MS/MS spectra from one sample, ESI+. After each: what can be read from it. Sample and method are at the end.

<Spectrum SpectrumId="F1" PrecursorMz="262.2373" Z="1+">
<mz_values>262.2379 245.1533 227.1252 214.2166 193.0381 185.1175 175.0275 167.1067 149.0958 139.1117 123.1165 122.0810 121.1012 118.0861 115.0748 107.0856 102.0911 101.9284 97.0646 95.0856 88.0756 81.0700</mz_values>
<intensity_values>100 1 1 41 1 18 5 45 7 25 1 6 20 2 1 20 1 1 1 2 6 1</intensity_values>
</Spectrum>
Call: Best ion formula, uncertain: C14H32NO3+. (p = 0.68). It comes off at 479 s.
Ranked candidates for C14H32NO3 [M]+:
  CCCCCCCCCC[N+](O)(CCO)CCO (in silico): 0.11
  CCCCCCCCCC[N+](CO)(CO)CCO (in silico): 0.03
  other: 0.86
Assigned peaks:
  m/z 262.2379 C14H32NO3+ (precursor)
  m/z 214.2166 C13H28NO+
  m/z 139.1117 C9H15O+
  m/z 122.0810 C4H12NO3+
  m/z 121.1012 C9H13+
  m/z 118.0861 C5H12NO2+
  m/z 107.0856 C8H11+
  m/z 88.0756 C4H10NO+

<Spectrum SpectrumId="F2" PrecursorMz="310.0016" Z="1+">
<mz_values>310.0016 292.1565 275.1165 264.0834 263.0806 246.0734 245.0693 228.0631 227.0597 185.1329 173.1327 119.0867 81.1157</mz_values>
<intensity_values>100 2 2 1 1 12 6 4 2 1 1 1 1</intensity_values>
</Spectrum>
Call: Best ion formula, uncertain: C10H10ClN3NaO3S+. Another ion of the same compound would help confirm this. It comes off at 486 s.

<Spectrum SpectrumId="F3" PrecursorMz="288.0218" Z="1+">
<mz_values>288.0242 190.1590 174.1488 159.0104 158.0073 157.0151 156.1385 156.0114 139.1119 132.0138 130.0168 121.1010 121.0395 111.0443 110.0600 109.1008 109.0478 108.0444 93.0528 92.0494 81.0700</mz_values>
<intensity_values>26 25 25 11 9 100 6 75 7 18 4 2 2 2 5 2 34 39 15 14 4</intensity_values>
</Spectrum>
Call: [M+H]+ of C10H10ClN3O3S, probably Cc1onc(NS(=O)(=O)c2ccc(N)cc2)c1Cl. (p = 0.71). It comes off at 491 s.
Ranked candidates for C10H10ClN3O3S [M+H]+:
  Cc1onc(NS(=O)(=O)c2ccc(N)cc2)c1Cl: 0.71
  other: 0.29
Assigned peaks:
  m/z 159.0104 C6H7O3S+
  m/z 156.0114 C6H6NO2S+ from *S(=O)(=O)c1ccc(N)cc1
  m/z 110.0600 C6H8NO+
  m/z 108.0444 C6H6NO+
  m/z 92.0494 C6H6N+ from *c1ccc(N)cc1

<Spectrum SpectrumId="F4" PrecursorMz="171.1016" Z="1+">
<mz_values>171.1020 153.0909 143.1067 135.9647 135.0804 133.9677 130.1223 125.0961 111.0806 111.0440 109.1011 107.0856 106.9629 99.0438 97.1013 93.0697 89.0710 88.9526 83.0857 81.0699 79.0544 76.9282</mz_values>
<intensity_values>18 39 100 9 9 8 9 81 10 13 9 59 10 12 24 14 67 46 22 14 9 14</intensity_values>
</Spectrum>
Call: Likely formula C9H14O3 ([M+H]+, ion C9H15O3+). (p = 0.85). It comes off at 491 s.
Ranked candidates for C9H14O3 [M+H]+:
  3-butyl-5-hydroxy-5-methylfuran-2-one, CCCCC1=CC(C)(O)OC1=O: 0.11
  4-butyl-3-hydroxy-2-methyl-2H-furan-5-one, CCCCC1=C(O)C(C)OC1=O: 0.04
  5-pentanoyloxolan-2-one, CCCCC(=O)C1CCC(=O)O1: 0.04
  other: 0.81
Assigned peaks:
  m/z 171.1020 C9H15O3+ (precursor)
  m/z 153.0909 C9H13O2+
  m/z 143.1067 C8H15O2+
  m/z 135.0804 C9H11O+
  m/z 125.0961 C8H13O+
  m/z 111.0806 C7H11O+
  m/z 111.0440 C6H7O2+
  m/z 109.1011 C8H13+
  m/z 107.0856 C8H11+
  m/z 99.0438 C5H7O2+
  m/z 97.1013 C7H13+
  m/z 93.0697 C7H9+
  m/z 83.0857 C6H11+
  m/z 81.0699 C6H9+
  m/z 79.0544 C6H7+

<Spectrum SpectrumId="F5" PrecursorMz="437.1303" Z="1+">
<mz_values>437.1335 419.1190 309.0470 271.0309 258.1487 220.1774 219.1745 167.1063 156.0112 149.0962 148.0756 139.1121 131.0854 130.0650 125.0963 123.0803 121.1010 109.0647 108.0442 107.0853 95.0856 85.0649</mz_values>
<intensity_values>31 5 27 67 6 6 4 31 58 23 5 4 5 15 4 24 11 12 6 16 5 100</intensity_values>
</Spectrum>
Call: Low-mass fragments fit 149.0962 C10H13O+, 131.0854 C10H11+, 130.0650 C9H8N+, 121.1010 C9H13+, 107.0853 C8H11+, 85.0649 C5H9O+. Often a marker: 130.0650 (indole methylene); isomers are possible. Candidate ion formulas, none certain: C19H25N4O4S2+, score 0.15. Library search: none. It comes off at 493 s.

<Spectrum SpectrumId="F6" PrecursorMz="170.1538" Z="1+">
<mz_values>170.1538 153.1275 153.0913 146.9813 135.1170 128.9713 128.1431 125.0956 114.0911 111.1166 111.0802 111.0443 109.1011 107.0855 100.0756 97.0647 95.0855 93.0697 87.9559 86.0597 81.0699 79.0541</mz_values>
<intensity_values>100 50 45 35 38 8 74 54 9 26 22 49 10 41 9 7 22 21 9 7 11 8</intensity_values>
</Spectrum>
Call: Likely formula C10H19NO ([M+H]+, ion C10H20NO+). (p = 0.84). It comes off at 495 s.
Assigned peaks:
  m/z 170.1538 C10H20NO+ (precursor)
  m/z 153.1275 C10H17O+
  m/z 135.1170 C10H15+
  m/z 128.1431 C8H18N+
  m/z 125.0956 C8H13O+
  m/z 114.0911 C6H12NO+
  m/z 111.1166 C8H15+
  m/z 111.0802 C7H11O+
  m/z 109.1011 C8H13+
  m/z 107.0855 C8H11+
  m/z 100.0756 C5H10NO+
  m/z 97.0647 C6H9O+
  m/z 95.0855 C7H11+
  m/z 93.0697 C7H9+
  m/z 86.0597 C4H8NO+
  m/z 81.0699 C6H9+
  m/z 79.0541 C6H7+

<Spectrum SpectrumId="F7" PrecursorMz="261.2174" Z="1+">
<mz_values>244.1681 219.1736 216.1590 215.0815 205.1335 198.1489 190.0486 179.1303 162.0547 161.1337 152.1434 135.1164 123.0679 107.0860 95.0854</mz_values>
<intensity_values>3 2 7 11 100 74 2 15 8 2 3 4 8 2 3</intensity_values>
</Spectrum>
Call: Composition C13H29N2O3+; not identified further. A better scan would help confirm this. It comes off at 495 s.

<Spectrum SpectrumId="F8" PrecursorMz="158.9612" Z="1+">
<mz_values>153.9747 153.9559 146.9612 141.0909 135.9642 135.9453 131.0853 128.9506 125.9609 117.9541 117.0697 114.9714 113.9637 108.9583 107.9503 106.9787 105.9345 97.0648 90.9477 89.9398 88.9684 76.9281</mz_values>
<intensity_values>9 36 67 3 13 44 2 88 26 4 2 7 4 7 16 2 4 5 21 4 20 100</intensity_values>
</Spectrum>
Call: Reads as inorganic or metal-containing ion. (p = 0.80). It comes off at 497 s.
